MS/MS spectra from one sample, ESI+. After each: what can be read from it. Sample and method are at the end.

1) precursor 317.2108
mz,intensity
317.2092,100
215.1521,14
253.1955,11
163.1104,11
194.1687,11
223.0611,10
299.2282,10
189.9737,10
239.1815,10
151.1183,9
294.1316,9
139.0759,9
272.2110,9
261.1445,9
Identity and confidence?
Ion formula probably C20H29O3+. Observed at 5.3 min.

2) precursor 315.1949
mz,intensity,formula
315.1965,100,precursor
187.1113,47,C13H15O+
213.1232,12,
227.1476,8,
189.1280,6,C13H17O+
200.1201,6,C14H16O+•
128.9894,5,
149.1330,5,C11H17+
185.1008,5,
128.0641,5,
240.1059,4,
253.9279,4,
201.1309,4,
261.2211,4,
Which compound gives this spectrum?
Tentatively CC(C)c1ccc2c(c1)C(=O)CC1C(C)(C(=O)O)CCCC21C or a related isomer (C20H26O3, [M+H]+). Observed at 5.5 min.
Candidates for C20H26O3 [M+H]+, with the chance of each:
CC(C)c1ccc2c(c1)C(=O)CC1C(C)(C(=O)O)CCCC21C 0.43
CC(C)c1ccc2c(c1)C(=O)C(O)C1C(C)(C=O)CCCC21C 0.09
CCc1c(C)ccc2c1C(=O)CC1C(C)(C(=O)O)CCCC21C 0.05
none of these 0.43

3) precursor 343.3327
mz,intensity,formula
343.3307,100,precursor
282.2789,78,C18H36NO+
283.2827,9,
326.3058,7,C20H40NO2+
341.2015,4,
144.0597,4,
284.2957,3,
324.6614,3,
What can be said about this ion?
The ion is C20H43N2O2+. This scan alone may not settle the call. Observed at 5.6 min.

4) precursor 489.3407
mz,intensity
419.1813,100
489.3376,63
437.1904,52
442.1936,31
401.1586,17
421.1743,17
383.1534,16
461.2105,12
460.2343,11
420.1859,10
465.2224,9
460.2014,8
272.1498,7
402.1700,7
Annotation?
Ion formula probably C24H50NaO8+. Another ion of the same compound would help confirm this. Some main peaks are unassigned, so the spectrum may be mixed. Observed at 5.7 min.

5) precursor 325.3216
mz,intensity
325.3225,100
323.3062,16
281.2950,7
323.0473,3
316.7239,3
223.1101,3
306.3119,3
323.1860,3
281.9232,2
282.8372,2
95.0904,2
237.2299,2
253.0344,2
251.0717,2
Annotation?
Ion formula probably C20H41N2O+. Observed at 5.7 min.

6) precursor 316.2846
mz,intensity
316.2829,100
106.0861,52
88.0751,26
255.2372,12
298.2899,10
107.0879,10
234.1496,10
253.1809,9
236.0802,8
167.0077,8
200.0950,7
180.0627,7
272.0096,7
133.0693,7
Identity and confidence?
C18H38NO3+; most likely C18H37NO3 as [M+H]+. No structure assigned. Observed at 5.8 min.

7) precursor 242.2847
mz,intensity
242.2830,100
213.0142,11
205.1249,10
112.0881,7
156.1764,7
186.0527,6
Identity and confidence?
Ion formula probably C16H36N+. Observed at 5.9 min.

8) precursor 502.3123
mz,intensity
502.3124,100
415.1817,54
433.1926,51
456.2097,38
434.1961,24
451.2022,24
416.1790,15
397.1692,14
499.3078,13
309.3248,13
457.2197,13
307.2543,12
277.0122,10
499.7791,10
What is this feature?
Ion formula probably C27H45NNaO6+. This scan alone may not settle the call. Some main peaks are unassigned, so the spectrum may be mixed. Observed at 5.9 min.

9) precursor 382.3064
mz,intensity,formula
144.0766,100,C5H10N3O2+
382.3050,45,precursor
127.0496,31,C5H7N2O2+
359.2256,15,
342.2164,12,
341.2143,11,
239.2341,7,
282.2777,7,C18H36NO+
281.2935,7,C18H37N2+
344.1370,6,
258.0860,6,
206.0686,6,
245.0730,5,
304.9341,5,
What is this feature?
Ion formula probably C21H40N3O3+. Observed at 6.0 min.

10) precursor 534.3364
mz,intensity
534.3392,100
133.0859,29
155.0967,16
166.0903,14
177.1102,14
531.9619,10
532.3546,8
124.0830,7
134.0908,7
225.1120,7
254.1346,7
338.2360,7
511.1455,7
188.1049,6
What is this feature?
Low-mass fragments fit 133.0859 C6H13O3+. Possible markers: 133.0859 (polyethylene glycol unit). Formula: undetermined. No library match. Observed at 6.0 min.

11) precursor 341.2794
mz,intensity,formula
131.0807,100,C5H11N2O2+
341.2804,98,precursor
114.0544,54,C5H8NO2+
132.0851,22,
339.2417,13,
270.1760,12,
301.1493,11,
245.0713,11,
139.0152,10,
183.0797,10,
189.0033,10,
241.1326,10,
273.9908,9,
323.1979,9,
What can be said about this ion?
C19H37N2O3+; most likely C19H36N2O3 as [M+H]+. No structure assigned. Observed at 6.0 min.

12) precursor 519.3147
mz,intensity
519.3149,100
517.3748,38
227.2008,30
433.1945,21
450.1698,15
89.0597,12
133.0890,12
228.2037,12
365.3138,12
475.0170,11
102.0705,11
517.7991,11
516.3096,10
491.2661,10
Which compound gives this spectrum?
Low-mass fragments fit 89.0597 C4H9O2+. Possible markers: 89.0597 (polyethylene glycol unit). Formula: undetermined. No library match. Observed at 6.1 min.

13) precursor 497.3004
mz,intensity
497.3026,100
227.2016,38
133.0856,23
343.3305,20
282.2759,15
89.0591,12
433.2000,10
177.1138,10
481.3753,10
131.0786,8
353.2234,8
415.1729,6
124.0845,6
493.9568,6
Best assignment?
Low-mass fragments fit 133.0856 C6H13O3+, 89.0591 C4H9O2+. Possible markers: 133.0856 (polyethylene glycol unit), 89.0591 (polyethylene glycol unit). Formula: undetermined. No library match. Observed at 6.1 min.

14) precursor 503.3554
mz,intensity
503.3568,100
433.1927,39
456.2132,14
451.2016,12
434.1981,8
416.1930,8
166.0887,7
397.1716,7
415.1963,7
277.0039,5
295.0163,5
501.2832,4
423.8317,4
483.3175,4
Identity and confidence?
The ion is C25H52NaO8+. Another ion of the same compound would help confirm this. Observed at 6.1 min.

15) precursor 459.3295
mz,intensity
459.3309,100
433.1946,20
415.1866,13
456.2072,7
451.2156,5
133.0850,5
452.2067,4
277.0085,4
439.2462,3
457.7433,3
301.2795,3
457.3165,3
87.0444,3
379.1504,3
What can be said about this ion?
The ion is C23H48NaO7+. Another ion of the same compound would help confirm this. Observed at 6.1 min.

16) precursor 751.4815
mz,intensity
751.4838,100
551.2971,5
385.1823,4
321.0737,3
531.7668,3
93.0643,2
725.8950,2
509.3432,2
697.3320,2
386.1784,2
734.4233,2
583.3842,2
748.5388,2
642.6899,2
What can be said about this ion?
Ion formula probably C36H72NaO14+. This scan alone may not settle the call. Observed at 6.1 min.

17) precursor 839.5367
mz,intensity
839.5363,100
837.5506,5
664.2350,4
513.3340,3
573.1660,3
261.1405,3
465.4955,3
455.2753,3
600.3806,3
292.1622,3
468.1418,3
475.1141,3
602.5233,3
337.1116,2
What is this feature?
Ion formula probably C40H80NaO16+. Another ion of the same compound would help confirm this. Observed at 6.1 min.

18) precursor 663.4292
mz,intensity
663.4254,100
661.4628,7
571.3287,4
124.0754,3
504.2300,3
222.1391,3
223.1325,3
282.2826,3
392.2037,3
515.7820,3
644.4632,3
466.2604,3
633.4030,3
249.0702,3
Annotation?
Ion formula probably C32H64NaO12+. Another ion of the same compound would help confirm this. Observed at 6.1 min.

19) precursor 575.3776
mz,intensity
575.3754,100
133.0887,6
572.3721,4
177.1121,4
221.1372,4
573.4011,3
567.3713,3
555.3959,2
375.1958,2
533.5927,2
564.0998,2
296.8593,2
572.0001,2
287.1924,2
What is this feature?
Ion formula probably C28H56NaO10+. This scan alone may not settle the call. Observed at 6.1 min.

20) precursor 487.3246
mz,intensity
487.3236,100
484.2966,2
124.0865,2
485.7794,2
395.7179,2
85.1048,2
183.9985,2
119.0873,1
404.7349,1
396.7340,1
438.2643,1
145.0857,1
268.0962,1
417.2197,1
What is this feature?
Ion formula probably C24H48NaO8+. Another ion of the same compound would help confirm this. Observed at 6.1 min.

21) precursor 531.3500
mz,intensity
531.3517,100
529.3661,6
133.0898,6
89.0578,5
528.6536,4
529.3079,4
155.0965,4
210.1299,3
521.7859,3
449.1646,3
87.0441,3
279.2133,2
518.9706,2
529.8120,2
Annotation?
The ion is C26H52NaO9+. Another ion of the same compound would help confirm this. Observed at 6.2 min.

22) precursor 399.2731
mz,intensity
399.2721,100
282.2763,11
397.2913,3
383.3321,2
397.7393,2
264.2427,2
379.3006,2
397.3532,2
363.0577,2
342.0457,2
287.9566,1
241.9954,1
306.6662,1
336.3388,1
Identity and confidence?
Formula: undetermined. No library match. Observed at 6.2 min.

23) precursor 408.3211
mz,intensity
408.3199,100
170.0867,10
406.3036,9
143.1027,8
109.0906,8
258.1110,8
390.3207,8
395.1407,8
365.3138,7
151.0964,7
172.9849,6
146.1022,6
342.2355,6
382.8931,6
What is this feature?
Ion formula probably C21H43N3NaO3+. Another ion of the same compound would help confirm this. Observed at 6.2 min.

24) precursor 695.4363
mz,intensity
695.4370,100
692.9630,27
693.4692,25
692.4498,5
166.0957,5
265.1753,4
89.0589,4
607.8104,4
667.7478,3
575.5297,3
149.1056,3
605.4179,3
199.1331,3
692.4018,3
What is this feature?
Low-mass fragments fit 89.0589 C4H9O2+. Possible markers: 89.0589 (polyethylene glycol unit). Formula: undetermined. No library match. Observed at 6.2 min.

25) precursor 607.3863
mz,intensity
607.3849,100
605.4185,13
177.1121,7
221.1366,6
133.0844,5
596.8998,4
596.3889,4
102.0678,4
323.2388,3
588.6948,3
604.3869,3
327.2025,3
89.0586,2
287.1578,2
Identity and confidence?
Formula: undetermined. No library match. Observed at 6.2 min.

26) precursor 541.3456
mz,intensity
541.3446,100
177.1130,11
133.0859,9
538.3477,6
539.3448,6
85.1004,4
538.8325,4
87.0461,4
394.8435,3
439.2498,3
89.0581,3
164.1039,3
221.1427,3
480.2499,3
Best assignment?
Low-mass fragments fit 133.0859 C6H13O3+, 85.1004 C6H13+. Possible markers: 133.0859 (polyethylene glycol unit). Formula: undetermined. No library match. Observed at 6.2 min.

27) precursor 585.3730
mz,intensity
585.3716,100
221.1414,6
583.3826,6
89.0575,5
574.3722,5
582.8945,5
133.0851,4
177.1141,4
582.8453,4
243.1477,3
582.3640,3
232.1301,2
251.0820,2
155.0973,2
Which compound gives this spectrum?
Ion formula probably C33H54NaO7+. This scan alone may not settle the call. Observed at 6.3 min.

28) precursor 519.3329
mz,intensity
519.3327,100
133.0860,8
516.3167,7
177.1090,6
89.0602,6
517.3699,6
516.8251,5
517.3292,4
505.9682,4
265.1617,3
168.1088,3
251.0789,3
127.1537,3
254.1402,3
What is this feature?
Low-mass fragments fit 133.0860 C6H13O3+, 89.0602 C4H9O2+. Possible markers: 133.0860 (polyethylene glycol unit), 89.0602 (polyethylene glycol unit). Formula: undetermined. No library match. Observed at 6.3 min.

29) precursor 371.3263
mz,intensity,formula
115.0860,100,C5H11N2O+
282.2802,78,
283.2618,53,C18H35O2+
371.3271,50,precursor
353.3188,45,
343.3307,27,C20H43N2O2+
310.3116,20,
116.0707,16,C5H10NO2+
133.1020,11,
326.3045,11,C20H40NO2+
284.2694,11,
344.3392,10,
354.3236,10,
116.0898,7,
Which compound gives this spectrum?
Ion formula probably C21H43N2O3+. This scan alone may not settle the call. Observed at 6.3 min.
